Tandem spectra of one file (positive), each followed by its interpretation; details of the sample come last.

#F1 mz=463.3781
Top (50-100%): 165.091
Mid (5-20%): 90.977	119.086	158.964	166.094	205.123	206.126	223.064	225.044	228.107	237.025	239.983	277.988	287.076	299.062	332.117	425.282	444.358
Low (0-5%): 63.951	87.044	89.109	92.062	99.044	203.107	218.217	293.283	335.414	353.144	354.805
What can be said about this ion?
Likely formula C29H50O4 ([M+H]+, ion C29H51O4+). Class: Prenol lipids. Observed at 384 s.
Annotated peaks: 87.044 C4H7O2+; 99.044 C5H7O2+; 119.086 C9H11+; 165.091 C10H13O2+; 203.107 C13H15O2+; 205.123 C13H17O2+

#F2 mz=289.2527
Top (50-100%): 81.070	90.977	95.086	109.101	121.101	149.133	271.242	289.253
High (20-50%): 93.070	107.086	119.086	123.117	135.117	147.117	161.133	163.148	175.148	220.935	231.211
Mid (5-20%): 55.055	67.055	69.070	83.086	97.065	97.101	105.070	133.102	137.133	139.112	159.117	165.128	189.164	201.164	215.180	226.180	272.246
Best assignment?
Ion formula C20H33O+; adduct and structure open. Observed at 332 s.
Annotated peaks: 55.055 C4H7+; 67.055 C5H7+; 69.070 C5H9+; 81.070 C6H9+; 83.086 C6H11+; 93.070 C7H9+; 95.086 C7H11+; 97.065 C6H9O+; 97.101 C7H13+; 105.070 C8H9+; 107.086 C8H11+; 109.101 C8H13+; 119.086 C9H11+; 121.101 C9H13+; 123.117 C9H15+; 133.102 C10H13+; 135.117 C10H15+; 137.133 C10H17+; 139.112 C9H15O+; 147.117 C11H15+; 149.133 C11H17+; 159.117 C12H15+; 161.133 C12H17+; 163.148 C12H19+; 165.128 C11H17O+; 175.148 C13H19+; 189.164 C14H21+; 201.164 C15H21+ (loss of C5H12O); 215.180 C16H23+ (loss of C4H10O); 231.211 C17H27+ (loss of C3H6O); 271.242 C20H31+ (loss of H2O); 289.253 precursor

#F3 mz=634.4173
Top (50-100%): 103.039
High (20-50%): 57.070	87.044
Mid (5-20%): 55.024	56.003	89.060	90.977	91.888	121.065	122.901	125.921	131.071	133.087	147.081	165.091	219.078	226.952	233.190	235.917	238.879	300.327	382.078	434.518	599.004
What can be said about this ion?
Tentatively CCCCCCCCc1ccccc1OCCOCCOCCOCCOCCOCCOCCOCCOCC(=O)O (C32H56O11, [M+NH4]+). Observed at 330 s.
Possible structures for C32H56O11 [M+NH4]+ (probability): CCCCCCCCc1ccccc1OCCOCCOCCOCCOCCOCCOCCOCCOCC(=O)O 59%; something else 41%
Annotated peaks: 57.070 C4H9+; 87.044 C4H7O2+; 89.060 C4H9O2+; 103.039 C4H7O3+; 121.065 C8H9O+; 131.071 C6H11O3+; 133.087 C6H13O3+; 147.081 C10H11O+; 165.091 C10H13O2+; 233.190 C16H25O+; 300.327 C19H42NO+

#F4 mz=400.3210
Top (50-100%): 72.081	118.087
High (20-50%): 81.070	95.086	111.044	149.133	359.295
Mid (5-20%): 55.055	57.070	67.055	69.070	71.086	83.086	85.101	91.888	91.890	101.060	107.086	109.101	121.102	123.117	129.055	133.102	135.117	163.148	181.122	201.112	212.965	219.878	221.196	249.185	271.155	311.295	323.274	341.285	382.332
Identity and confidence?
Best ion formula, uncertain: C26H42NO2+. Observed at 348 s.
Annotated peaks: 55.055 C4H7+; 57.070 C4H9+; 67.055 C5H7+; 69.070 C5H9+; 71.086 C5H11+; 72.081 C4H10N+; 81.070 C6H9+; 83.086 C6H11+; 85.101 C6H13+; 95.086 C7H11+; 101.060 C5H9O2+; 107.086 C8H11+; 109.101 C8H13+; 111.044 C6H7O2+; 118.087 C5H12NO2+; 121.102 C9H13+; 123.117 C9H15+; 133.102 C10H13+; 135.117 C10H15+; 149.133 C11H17+; 163.148 C12H19+; 181.122 C11H17O2+; 249.185 C16H25O2+; 311.295 C20H39O2+ (loss of C6H3N); 323.274 C24H35+ (loss of C2H7NO2); 341.285 C24H37O+ (loss of C2H5NO); 359.295 C24H39O2+ (loss of C2H3N)

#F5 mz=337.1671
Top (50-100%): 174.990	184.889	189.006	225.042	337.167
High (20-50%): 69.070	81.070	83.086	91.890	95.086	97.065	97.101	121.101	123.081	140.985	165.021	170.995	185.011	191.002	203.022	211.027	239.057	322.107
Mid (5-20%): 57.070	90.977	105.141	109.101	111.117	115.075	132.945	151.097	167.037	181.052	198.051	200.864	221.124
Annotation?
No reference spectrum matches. No formula scored well. Low-mass fragments fit 151.097 C6H15O4+, 123.081 C8H11O+, 121.101 C9H13+, 115.075 C6H11O2+, 111.117 C8H15+, 109.101 C8H13+, 97.101 C7H13+, 97.065 C6H9O+, 95.086 C7H11+, 83.086 C6H11+, 81.070 C6H9+, 69.070 C5H9+, 57.070 C4H9+. Observed at 399 s.

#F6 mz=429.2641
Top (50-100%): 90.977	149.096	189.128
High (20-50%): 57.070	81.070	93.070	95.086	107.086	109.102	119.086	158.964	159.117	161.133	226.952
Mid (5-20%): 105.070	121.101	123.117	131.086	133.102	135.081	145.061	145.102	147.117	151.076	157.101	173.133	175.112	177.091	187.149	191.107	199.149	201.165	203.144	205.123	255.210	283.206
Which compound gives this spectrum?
Likely formula C26H36O5 ([M+H]+, ion C26H37O5+). Observed at 323 s.
Annotated peaks: 57.070 C4H9+; 81.070 C6H9+; 93.070 C7H9+; 95.086 C7H11+; 105.070 C8H9+; 107.086 C8H11+; 109.102 C8H13+; 119.086 C9H11+; 121.101 C9H13+; 123.117 C9H15+; 131.086 C10H11+; 133.102 C10H13+; 135.081 C9H11O+; 145.102 C11H13+; 147.117 C11H15+; 149.096 C10H13O+; 151.076 C9H11O2+; 157.101 C12H13+; 159.117 C12H15+; 161.133 C12H17+; 173.133 C13H17+; 175.112 C12H15O+; 177.091 C11H13O2+; 187.149 C14H19+; 189.128 C13H17O+; 191.107 C12H15O2+; 199.149 C15H19+; 201.165 C15H21+; 203.144 C14H19O+; 205.123 C13H17O2+; 255.210 C19H27+; 283.206 C20H27O+

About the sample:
Sample origin: Homo sapiens
Mass spectrometer: Q Exactive
Preparation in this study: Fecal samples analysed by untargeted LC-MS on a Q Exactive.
Clinical group: inflammatory bowel disease
Material: feces
Project: IBD Stool Samples Metabolomics
